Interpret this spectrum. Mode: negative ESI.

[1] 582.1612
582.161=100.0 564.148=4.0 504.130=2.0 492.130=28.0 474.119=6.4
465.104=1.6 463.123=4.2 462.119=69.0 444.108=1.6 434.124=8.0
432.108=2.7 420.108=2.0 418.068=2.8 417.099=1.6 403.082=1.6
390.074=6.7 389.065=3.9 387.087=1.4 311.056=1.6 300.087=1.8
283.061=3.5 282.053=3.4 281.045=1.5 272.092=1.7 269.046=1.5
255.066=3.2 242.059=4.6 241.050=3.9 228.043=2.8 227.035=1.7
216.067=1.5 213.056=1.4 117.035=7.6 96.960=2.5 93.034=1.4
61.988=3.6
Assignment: Formula candidates: C22H33NO15P- (score 0.26, explains 97%). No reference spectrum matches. Collision energy 27.5.

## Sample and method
Study organism: Erythrina variegata
MS platform: Q Exactive
Study: Reference metabolome of Erythrina variegata, several tissues, redundant spectra removed
